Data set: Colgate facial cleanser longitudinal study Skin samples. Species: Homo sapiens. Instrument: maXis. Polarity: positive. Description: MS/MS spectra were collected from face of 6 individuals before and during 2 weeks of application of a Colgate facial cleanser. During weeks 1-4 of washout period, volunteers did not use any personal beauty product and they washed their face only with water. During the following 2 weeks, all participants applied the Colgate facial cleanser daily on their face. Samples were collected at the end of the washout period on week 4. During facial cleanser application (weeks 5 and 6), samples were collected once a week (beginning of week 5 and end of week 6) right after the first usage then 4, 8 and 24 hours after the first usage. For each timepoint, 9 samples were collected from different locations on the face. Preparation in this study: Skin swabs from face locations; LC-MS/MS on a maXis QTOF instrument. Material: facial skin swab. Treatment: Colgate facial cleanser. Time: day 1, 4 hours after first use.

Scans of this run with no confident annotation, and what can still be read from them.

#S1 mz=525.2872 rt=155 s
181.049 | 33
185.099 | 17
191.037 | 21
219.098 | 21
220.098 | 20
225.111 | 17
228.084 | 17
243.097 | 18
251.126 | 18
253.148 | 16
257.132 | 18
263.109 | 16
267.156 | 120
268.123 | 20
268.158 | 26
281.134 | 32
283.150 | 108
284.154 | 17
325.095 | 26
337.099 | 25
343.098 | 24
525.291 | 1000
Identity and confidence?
[M+Na]+ of C22H46O12, probably undecaethylene glycol, OCCOCCOCCOCCOCCOCCOCCOCCOCCOCCOCCO. Class: Organooxygen compounds. This ion alone may not settle the call. Confidence 0.73.
Peaks: 181.049 = C9H9O4+ | 225.111 = C12H17O4+ | 257.132 = C20H17+ | 263.109 = C9H20NaO7+ | 525.291 = precursor

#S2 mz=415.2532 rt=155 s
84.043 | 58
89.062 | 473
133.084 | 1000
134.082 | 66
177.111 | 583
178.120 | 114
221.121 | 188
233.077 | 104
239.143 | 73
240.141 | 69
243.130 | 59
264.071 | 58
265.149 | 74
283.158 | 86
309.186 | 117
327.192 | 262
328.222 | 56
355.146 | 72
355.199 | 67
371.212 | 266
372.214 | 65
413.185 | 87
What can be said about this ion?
Ion formula C18H39O10+; adduct and structure open. May be an in-source fragment.

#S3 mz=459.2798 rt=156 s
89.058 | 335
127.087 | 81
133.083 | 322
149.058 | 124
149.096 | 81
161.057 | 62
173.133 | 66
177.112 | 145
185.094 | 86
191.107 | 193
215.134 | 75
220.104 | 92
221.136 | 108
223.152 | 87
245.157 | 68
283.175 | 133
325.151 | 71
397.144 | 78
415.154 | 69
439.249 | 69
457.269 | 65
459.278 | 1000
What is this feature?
Ion formula probably C20H43O11+. This scan alone may not settle the call.

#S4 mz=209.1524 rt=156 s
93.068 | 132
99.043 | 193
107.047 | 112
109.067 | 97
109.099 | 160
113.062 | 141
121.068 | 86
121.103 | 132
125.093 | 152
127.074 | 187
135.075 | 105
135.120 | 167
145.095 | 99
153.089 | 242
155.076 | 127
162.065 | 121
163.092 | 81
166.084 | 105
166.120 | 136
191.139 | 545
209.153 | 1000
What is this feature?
Ion formula C13H21O2+; adduct and structure open. This scan alone may not settle the call.

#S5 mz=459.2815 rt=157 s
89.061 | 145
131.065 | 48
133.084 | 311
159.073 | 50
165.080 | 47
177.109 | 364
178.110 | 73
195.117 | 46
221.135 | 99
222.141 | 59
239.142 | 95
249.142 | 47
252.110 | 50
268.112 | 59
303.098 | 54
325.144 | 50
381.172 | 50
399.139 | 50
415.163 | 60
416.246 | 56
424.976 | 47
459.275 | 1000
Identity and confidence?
Ion formula probably C20H43O11+. May be an in-source fragment.

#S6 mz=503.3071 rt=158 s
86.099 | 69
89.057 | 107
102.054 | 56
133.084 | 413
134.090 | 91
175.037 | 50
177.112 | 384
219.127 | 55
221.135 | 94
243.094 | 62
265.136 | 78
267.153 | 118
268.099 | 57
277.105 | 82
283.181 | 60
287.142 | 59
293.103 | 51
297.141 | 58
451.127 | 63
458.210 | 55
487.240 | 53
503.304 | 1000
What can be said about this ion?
[M+H]+ of C22H46O12, probably undecaethylene glycol, OCCOCCOCCOCCOCCOCCOCCOCCOCCOCCOCCO.

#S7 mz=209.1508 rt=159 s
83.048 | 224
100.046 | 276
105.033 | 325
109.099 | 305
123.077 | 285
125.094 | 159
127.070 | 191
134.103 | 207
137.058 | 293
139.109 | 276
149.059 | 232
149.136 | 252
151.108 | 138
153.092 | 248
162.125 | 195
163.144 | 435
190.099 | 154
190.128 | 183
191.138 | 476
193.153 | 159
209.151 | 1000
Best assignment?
Ion formula probably C11H22NaO2+. This scan alone may not settle the call.

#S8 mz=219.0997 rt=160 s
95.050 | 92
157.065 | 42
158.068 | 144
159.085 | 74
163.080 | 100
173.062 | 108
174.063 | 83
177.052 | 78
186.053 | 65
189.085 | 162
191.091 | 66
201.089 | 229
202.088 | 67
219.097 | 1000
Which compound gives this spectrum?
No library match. No formula scored well. Neutral losses: H2O to 201.089. Small ions: 95.050 C6H7O+.

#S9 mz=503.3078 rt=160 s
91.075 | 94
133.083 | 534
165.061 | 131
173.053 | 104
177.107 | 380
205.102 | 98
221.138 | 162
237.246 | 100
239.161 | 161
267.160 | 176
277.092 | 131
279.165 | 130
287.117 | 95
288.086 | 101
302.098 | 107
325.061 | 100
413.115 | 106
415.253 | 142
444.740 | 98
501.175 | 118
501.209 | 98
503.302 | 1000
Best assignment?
Ion formula C22H47O12+; adduct and structure open. This scan alone may not settle the call. Some main peaks are unassigned, so the spectrum may be mixed.

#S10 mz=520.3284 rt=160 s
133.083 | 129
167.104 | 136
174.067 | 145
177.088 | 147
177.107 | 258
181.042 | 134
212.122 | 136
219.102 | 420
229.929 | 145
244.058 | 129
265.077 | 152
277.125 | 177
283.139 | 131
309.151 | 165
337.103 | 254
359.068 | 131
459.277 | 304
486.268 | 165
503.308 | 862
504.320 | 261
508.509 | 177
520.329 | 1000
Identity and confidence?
Ion formula C22H50NO12+; adduct and structure open. This scan alone may not settle the call.

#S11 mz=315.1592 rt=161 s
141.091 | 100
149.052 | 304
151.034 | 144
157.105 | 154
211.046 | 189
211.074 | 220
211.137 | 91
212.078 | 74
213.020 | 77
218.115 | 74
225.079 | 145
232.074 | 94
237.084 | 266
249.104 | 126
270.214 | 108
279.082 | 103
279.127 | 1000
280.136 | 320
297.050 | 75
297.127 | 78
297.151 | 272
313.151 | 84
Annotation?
Ion formula probably C19H23O4+. Some main peaks are unassigned, so the spectrum may be mixed.

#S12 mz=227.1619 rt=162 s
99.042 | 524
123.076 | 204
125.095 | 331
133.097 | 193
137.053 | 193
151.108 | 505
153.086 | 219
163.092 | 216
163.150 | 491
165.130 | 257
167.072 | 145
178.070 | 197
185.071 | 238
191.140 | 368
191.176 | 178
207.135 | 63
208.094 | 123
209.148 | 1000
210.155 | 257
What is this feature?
Ion formula C13H23O3+; adduct and structure open. This scan alone may not settle the call. Some main peaks are unassigned, so the spectrum may be mixed.

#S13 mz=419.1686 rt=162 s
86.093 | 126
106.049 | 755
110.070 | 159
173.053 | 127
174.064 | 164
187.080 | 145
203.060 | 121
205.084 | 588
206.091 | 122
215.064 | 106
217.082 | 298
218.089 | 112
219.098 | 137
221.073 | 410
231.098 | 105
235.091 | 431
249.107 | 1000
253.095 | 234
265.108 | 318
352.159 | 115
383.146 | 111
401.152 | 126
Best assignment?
Ion formula C22H27O8+; adduct and structure open. This scan alone may not settle the call. Some main peaks are unassigned, so the spectrum may be mixed.

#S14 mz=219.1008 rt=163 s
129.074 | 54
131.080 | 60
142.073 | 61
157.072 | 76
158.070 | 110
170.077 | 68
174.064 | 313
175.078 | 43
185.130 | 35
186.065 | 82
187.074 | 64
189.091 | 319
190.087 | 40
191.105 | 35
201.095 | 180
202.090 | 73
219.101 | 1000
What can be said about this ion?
Ion formula C13H15O3+; adduct and structure open. This scan alone may not settle the call.

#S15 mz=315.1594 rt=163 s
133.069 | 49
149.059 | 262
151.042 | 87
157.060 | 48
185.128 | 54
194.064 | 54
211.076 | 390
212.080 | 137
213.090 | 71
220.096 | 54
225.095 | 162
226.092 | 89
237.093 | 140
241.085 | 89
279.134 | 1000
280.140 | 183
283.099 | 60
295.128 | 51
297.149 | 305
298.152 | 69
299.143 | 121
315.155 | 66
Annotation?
C19H23O4+; most likely C19H22O4 as [M+H]+. No structure assigned.

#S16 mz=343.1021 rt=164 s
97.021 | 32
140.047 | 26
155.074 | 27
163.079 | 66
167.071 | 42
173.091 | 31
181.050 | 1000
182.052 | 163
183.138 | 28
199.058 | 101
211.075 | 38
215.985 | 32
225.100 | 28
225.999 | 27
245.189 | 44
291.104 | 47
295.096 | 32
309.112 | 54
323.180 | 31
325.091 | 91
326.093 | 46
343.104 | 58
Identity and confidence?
C15H19O9+; most likely C15H18O9 as [M+H]+. No structure assigned. This scan alone may not settle the call. Confidence 0.77.
Peaks: 167.071 = C9H11O3+ | 181.050 = C9H9O4+ | 199.058 = C9H11O5+ | 325.091 = C15H17O8+ | 343.104 = precursor

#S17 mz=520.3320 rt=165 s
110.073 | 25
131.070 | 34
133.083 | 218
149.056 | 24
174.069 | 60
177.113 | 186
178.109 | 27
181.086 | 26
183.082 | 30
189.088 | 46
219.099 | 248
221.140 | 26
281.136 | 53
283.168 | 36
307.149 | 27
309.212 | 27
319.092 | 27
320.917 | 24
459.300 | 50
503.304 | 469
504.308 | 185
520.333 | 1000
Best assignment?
Ion formula C22H50NO12+; adduct and structure open. This scan alone may not settle the call.

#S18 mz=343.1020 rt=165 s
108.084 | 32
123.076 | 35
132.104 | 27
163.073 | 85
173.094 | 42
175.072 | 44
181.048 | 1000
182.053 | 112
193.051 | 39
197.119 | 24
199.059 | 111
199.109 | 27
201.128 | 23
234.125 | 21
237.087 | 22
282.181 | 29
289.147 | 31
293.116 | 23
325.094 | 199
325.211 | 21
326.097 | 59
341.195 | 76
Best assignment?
C15H19O9+; most likely C15H18O9 as [M+H]+. No structure assigned. This scan alone may not settle the call. Confidence 0.77.
Peaks: 181.048 = C9H9O4+ | 199.059 = C9H11O5+ | 325.094 = C15H17O8+

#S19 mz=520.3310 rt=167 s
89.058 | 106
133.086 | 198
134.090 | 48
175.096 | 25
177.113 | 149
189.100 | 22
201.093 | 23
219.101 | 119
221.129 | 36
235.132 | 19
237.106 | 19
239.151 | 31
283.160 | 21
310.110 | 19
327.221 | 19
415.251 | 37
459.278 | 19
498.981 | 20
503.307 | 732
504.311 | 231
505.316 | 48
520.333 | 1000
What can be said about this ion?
[M+NH4]+ of C22H46O12, probably undecaethylene glycol, OCCOCCOCCOCCOCCOCCOCCOCCOCCOCCOCCO. Class: Organooxygen compounds. Confidence 0.82.
Peaks: 89.058 = C4H9O2+ (piece *CCOCCO) | 133.086 = C6H13O3+ (piece *CCOCCOCCO) | 177.113 = C8H17O4+ (piece *CCOCCOCCOCCO) | 219.101 = C13H15O3+ | 415.251 = C18H39O10+ (piece *OCCOCCOCCOCCOCCOCCOCCOCCOCCO) | 503.307 = C22H47O12+ | 520.333 = precursor
Structure candidates for C22H46O12 [M+NH4]+, most likely first: undecaethylene glycol, OCCOCCOCCOCCOCCOCCOCCOCCOCCOCCOCCO (0.82) | other (0.18)

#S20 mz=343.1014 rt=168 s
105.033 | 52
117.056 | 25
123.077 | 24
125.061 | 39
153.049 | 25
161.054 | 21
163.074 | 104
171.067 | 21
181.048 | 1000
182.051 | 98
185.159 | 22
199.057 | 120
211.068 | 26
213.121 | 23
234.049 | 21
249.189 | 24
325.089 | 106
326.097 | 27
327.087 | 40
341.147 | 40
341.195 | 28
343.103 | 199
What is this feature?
C15H19O9+; most likely C15H18O9 as [M+H]+. No structure assigned. This scan alone may not settle the call. Confidence 0.74.
Peaks: 105.033 = C7H5O+ | 163.074 = C10H11O2+ | 181.048 = C9H9O4+ | 325.089 = C15H17O8+ | 343.103 = precursor

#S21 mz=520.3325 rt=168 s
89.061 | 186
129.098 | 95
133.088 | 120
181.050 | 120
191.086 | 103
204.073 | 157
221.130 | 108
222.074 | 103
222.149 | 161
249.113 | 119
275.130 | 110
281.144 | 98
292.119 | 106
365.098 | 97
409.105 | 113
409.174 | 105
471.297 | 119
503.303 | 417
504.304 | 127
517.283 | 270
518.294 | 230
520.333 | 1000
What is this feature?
Ion formula probably C22H50NO12+. This scan alone may not settle the call.

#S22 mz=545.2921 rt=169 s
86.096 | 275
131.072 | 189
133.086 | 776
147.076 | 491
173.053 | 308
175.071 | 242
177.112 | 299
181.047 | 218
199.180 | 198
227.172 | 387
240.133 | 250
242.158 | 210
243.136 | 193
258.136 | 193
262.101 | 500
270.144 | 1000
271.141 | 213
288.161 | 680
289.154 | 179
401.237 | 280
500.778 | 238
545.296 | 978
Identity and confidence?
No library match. No formula scored well. Small ions: 86.096 C5H12N+. Commonly read as 86.096 (leucine or isoleucine immonium), though other structures fit.
